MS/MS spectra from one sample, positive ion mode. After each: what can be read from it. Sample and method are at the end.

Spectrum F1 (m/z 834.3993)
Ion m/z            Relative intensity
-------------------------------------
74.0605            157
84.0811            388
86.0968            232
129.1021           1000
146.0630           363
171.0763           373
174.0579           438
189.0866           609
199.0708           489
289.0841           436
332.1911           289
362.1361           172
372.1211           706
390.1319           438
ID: By mass alone: 171.0763 C7H11N2O3+, 129.1021 C6H13N2O+, 86.0968 C5H12N+, 84.0811 C5H10N+, 74.0605 C3H8NO+. Often a marker: 86.0968 (leucine or isoleucine immonium), 84.0811 (lysine or pipecolate immonium); isomers are possible. No formula scored well. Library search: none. RT 7.1 min.

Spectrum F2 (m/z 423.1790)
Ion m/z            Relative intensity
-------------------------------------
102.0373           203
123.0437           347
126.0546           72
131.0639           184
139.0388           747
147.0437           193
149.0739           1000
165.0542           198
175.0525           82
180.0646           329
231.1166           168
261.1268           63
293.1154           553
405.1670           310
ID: Likely formula C17H30N2O8S ([M+H]+, ion C17H31N2O8S+). RT 7.1 min.
Possible structures for C17H30N2O8S [M+H]+ (probability): CC(C)(CO)C(O)C(=O)NCCC(=O)NCCSC(=O)CC(O)CCC(=O)O, p=0.11 | CC(O)(CC(=O)O)CC(=O)SCCNC(=O)CCNC(=O)C(O)C(C)(C)CO (in silico), p=0.05 | not listed, p=0.84
Peak formulas, by exact mass: m/z 405.1670 C17H29N2O7S+ (loss of H2O) | m/z 293.1154 C11H21N2O5S+ (loss of C6H10O3) | m/z 261.1268 C11H21N2O3S+ (loss of C6H10O5) | m/z 231.1166 C10H19N2O2S+ (loss of C7H12O6) | m/z 180.0646 C9H10NO3+ | m/z 175.0525 C6H11N2O2S+ | m/z 165.0542 C9H9O3+ | m/z 149.0739 C5H13N2OS+ | m/z 147.0437 C9H7O2+ | m/z 139.0388 C7H7O3+ | m/z 131.0639 C5H11N2S+ | m/z 126.0546 C6H8NO2+ | m/z 123.0437 C7H7O2+ | m/z 102.0373 C4H8NS+

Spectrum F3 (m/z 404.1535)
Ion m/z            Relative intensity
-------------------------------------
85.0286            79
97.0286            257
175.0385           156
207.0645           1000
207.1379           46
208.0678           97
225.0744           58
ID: [M+NH4]+ of C17H22O10; a weak lead is Sinapic acid O-glucoside, COc1cc(C=CC(=O)O)cc(OC)c1OC1OC(CO)C(O)C(O)C1O or something close to it. Class: Organooxygen compounds. RT 7.1 min.
Possible structures for C17H22O10 [M+NH4]+ (probability): Sinapic acid O-glucoside, COc1cc(C=CC(=O)O)cc(OC)c1OC1OC(CO)C(O)C(O)C1O, p=0.44 | Sinapoylhexoside, COc1cc(C=CC(=O)OC2OC(CO)C(O)C(O)C2O)cc(OC)c1O, p=0.40 | not listed, p=0.16
Peak formulas, by exact mass: m/z 225.0744 C11H13O5+ (loss of C6H13NO5) | m/z 207.1379 C13H19O2+ (loss of C4H7NO8) | m/z 207.0645 C11H11O4+ (loss of C6H15NO6) | m/z 175.0385 C10H7O3+ | m/z 97.0286 C5H5O2+ | m/z 85.0286 C4H5O2+

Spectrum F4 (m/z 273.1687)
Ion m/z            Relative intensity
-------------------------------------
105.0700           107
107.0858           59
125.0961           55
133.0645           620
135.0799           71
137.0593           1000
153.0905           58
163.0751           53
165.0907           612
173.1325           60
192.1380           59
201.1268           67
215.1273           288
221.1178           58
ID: Tentative formulas, best first: C14H25O5+ (score 0.55, explains 73%). The first would be C14H24O5 as [M+H]+. Under C14H25O5+: fragments: 221.1178 C13H17O3+, 215.1273 C11H19O4+, 201.1268 C14H17O+, 173.1325 C13H17+, 153.0905 C9H13O2+, 137.0593 C8H9O2+, 135.0799 C9H11O+, 133.0645 C9H9O+, 125.0961 C8H13O+, 107.0858 C8H11+, 105.0700 C8H9+. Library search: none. RT 7.2 min.

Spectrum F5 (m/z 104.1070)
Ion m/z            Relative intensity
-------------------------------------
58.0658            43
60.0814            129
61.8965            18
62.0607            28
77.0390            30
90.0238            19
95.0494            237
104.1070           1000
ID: Ion formula probably C5H14NO+. RT 7.2 min.

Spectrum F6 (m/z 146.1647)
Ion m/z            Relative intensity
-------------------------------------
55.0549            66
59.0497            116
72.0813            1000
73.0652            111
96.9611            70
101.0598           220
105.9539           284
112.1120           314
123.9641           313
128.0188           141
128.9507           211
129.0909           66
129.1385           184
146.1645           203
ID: Likely formula C7H19N3 ([M+H]+, ion C7H20N3+). Much of the strong signal is not assigned to this ion. RT 7.3 min.

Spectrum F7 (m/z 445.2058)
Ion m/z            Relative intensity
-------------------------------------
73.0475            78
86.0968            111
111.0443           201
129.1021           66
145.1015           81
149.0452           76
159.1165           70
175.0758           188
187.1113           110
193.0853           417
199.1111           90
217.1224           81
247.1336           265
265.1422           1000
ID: Mass differences fit C6H12O6 to 265.1422. By mass alone: 159.1165 C12H15+, 145.1015 C11H13+, 129.1021 C6H13N2O+, 111.0443 C6H7O2+, 86.0968 C5H12N+. No formula scored well. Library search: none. RT 7.3 min.

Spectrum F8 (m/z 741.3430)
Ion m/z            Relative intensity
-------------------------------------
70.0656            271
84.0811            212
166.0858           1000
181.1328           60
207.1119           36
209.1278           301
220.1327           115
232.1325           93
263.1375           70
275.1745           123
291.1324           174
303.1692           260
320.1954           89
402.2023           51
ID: By mass alone: 84.0811 C5H10N+, 70.0656 C4H8N+. Often a marker: 84.0811 (lysine or pipecolate immonium), 70.0656 (proline immonium); isomers are possible. No formula scored well. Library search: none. RT 7.4 min.

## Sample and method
Organisms in the study include: Bacteria, Fungi
Acquired on: Q Exactive Plus
Material: building material coupon swab
Setting: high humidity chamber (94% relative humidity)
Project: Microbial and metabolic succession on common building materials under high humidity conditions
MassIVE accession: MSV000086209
